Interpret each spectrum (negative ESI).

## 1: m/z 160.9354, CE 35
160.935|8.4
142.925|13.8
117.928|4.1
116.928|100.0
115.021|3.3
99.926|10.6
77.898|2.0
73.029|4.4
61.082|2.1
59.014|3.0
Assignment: Reads as inorganic or metal-containing ion. Observed at 7.0 min.

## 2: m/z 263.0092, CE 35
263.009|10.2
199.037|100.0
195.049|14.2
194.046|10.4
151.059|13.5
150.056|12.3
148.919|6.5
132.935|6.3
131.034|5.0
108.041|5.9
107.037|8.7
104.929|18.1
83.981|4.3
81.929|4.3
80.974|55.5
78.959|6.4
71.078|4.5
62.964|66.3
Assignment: Formula candidates: C5H13O8P2- (43% of fragment height). The first would be C5H14O8P2 as [M-H]-. If C5H13O8P2-: fragment formulas: 131.034 C5H7O4-, 80.974 H2O3P-, 78.959 O3P-. Observed at 7.0 min.

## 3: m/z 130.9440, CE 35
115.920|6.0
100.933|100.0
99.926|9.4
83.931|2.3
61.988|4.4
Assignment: Reads as inorganic or metal-containing ion. Observed at 7.0 min.

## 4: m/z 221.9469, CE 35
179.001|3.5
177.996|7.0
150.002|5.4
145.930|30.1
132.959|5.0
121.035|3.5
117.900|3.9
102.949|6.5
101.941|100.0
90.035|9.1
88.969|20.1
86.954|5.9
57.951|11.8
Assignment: Reads as inorganic or metal-containing ion. Observed at 7.0 min.

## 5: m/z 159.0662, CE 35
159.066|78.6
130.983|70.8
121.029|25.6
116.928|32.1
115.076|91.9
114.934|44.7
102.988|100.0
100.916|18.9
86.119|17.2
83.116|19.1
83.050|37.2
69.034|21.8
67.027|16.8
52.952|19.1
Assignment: Ion formula C7H11O4-; adduct and structure open. This scan alone may not settle the call. Much of the strong signal is not assigned to this ion. Observed at 7.0 min.

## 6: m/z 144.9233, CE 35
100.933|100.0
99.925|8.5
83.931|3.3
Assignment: Reads as inorganic or metal-containing ion. Observed at 7.0 min.

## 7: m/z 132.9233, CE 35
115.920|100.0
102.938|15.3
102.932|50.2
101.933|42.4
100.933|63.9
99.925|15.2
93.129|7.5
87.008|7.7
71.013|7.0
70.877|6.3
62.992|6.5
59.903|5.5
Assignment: Reads as inorganic or metal-containing ion. Observed at 7.0 min.

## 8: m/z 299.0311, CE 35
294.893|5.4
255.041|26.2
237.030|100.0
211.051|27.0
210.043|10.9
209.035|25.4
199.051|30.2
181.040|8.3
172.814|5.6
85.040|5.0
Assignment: [M-H]- of C14H8N2O6; best candidate, uncertain: Cinnabarinic acid, Nc1c(C(=O)O)c2nc3c(C(=O)O)cccc3oc-2cc1=O. Class: Diazanaphthalenes. Observed at 7.0 min.
Structure candidates for C14H8N2O6 [M-H]-, most likely first: 51% Cinnabarinic acid, Nc1c(C(=O)O)c2nc3c(C(=O)O)cccc3oc-2cc1=O; 49% something else
Peak assignments: m/z 199.051 C11H7N2O2- loss of C3O4; m/z 211.051 C12H7N2O2- loss of C2O4; m/z 255.041 C13H7N2O4- loss of CO2

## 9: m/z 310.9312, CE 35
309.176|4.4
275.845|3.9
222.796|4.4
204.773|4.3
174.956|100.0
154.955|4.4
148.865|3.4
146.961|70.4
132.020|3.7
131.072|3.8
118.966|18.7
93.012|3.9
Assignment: Reads as inorganic or metal-containing ion. Observed at 7.1 min.

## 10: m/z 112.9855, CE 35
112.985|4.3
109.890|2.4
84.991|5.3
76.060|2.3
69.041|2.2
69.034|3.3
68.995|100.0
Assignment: Likely Trifluoroacetic acid, O=C(O)C(F)(F)F (C2HF3O2, [M-H]-). Class: Carboxylic acids and derivatives. Observed at 7.1 min.
Structure candidates for C2HF3O2 [M-H]-, most likely first: 81% Trifluoroacetic acid, O=C(O)C(F)(F)F; 19% something else
Peak assignments: m/z 68.995 CF3- loss of CO2; m/z 84.991 CF3O- loss of CO; m/z 112.985 C2F3O2- precursor

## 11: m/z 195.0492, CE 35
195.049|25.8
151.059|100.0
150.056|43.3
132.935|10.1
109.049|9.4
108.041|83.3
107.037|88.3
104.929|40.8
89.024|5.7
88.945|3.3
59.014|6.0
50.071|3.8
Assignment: Ion formula C9H8NO4-; adduct and structure open. What was isolated is the M+1 isotope of that ion. Observed at 7.1 min.

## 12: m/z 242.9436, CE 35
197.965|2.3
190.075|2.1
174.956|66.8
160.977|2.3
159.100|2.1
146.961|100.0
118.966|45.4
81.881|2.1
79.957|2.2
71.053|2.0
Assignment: Reads as inorganic or metal-containing ion. This scan alone may not settle the call. Observed at 7.1 min.

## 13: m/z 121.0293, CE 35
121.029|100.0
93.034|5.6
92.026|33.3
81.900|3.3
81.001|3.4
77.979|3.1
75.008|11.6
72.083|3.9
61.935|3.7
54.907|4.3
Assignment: [M-H]- of C7H6O2; best candidate, uncertain: 4-hydroxybenzaldehyde, O=Cc1ccc(O)cc1. This scan alone may not settle the call. Observed at 7.1 min.
Structure candidates for C7H6O2 [M-H]-, most likely first: 61% 4-hydroxybenzaldehyde, O=Cc1ccc(O)cc1; 17% 3-Hydroxybenzaldehyde, O=Cc1cccc(O)c1; 22% something else
Peak assignments: m/z 92.026 C6H4O-•; m/z 93.034 C6H5O- loss of CO; m/z 121.029 C7H5O2- precursor

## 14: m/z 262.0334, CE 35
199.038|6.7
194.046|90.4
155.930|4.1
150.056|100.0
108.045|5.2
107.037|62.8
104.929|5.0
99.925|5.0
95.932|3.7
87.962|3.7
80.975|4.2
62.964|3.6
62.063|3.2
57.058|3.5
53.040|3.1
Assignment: Likely N-Acetyl Mesalazine, CC(=O)Nc1ccc(O)c(C(=O)O)c1 (C9H9NO4, [M-H+HCOONa]-). This ion alone may not settle the call. Observed at 7.1 min.
Peak assignments: m/z 107.037 C6H5NO-•; m/z 108.045 C6H6NO-; m/z 150.056 C8H8NO2- (*c1cc(NC(C)=O)ccc1O); m/z 194.046 C9H8NO4- loss of CHNaO2

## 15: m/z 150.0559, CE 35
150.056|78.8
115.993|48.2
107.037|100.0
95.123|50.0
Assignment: C8H8NO2-; most likely C8H9NO2 as [M-H]-. No structure assigned. Observed at 7.1 min.
Structure candidates for C8H9NO2 [M-H]-, most likely first: 41% Acetaminophen, CC(=O)Nc1ccc(O)cc1; 59% something else
Peak assignments: m/z 107.037 C6H5NO-•; m/z 150.056 C8H8NO2- precursor

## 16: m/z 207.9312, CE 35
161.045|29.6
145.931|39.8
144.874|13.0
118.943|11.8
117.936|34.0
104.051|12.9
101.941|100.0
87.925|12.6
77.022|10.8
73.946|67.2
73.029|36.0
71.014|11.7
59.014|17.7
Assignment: Reads as inorganic or metal-containing ion. Observed at 7.1 min.

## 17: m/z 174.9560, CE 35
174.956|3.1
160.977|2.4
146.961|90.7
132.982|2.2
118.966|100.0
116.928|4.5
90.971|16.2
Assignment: Likely calcium adduct ion: CaC3H3O6-. Observed at 7.1 min.

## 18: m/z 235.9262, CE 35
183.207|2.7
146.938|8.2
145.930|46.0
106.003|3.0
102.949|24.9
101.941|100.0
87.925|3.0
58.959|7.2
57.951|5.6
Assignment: Reads as inorganic or metal-containing ion. Observed at 7.1 min.

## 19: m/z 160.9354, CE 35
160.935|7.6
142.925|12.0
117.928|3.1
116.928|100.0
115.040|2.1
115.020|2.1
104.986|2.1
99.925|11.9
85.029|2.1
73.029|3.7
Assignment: Reads as inorganic or metal-containing ion. Observed at 7.1 min.

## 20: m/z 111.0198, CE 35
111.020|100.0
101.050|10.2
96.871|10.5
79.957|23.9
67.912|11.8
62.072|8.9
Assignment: Reads as inorganic or metal-containing ion. Observed at 7.1 min.

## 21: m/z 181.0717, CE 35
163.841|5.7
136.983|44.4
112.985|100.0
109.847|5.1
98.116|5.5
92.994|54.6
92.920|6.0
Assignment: Best ion formula, uncertain: C6H13O6-. Much of the strong signal is not assigned to this ion. Observed at 7.1 min.

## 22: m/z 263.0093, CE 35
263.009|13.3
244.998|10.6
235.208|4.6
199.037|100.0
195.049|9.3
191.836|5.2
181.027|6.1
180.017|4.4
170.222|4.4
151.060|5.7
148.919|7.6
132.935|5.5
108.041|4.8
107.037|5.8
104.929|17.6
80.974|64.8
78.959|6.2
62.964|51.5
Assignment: Best ion formula, uncertain: C5H13O8P2-. Observed at 7.1 min.
Peak assignments: m/z 78.959 O3P-; m/z 80.974 H2O3P-; m/z 181.027 C5H10O5P- loss of H3O3P; m/z 244.998 C5H11O7P2- loss of H2O; m/z 263.009 C5H13O8P2- precursor

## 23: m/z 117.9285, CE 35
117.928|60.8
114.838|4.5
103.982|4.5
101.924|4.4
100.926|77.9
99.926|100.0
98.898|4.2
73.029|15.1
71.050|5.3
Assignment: Reads as inorganic or metal-containing ion. Observed at 7.1 min.

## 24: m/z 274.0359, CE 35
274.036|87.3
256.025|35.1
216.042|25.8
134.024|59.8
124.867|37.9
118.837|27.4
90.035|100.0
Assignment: C13H8NO6-; most likely C13H9NO6 as [M-H]-. No structure assigned. Observed at 7.1 min.
Structure candidates for C13H9NO6 [M-H]-, most likely first: 18% 2-hydroxy-4-[(6-oxopyran-3-carbonyl)amino]benzoic acid, O=C(Nc1ccc(C(=O)O)c(O)c1)c1ccc(=O)oc1; 82% something else
Peak assignments: m/z 90.035 C6H4N-; m/z 134.024 C7H4NO2-; m/z 216.042 C12H8O4-•; m/z 274.036 C13H8NO6- precursor

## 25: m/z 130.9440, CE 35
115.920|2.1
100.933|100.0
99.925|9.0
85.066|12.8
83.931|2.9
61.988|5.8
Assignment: Reads as inorganic or metal-containing ion. Observed at 7.1 min.

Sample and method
Source: Homo sapiens
Instrument: Thermo Fusion Tribrid Orbitrap
Clinical group: ulcerative colitis
Material: colon biopsy
Treatment: before FMT-AID
This injection: sample source: Biopsy; factor: Pre-FMT
Dataset: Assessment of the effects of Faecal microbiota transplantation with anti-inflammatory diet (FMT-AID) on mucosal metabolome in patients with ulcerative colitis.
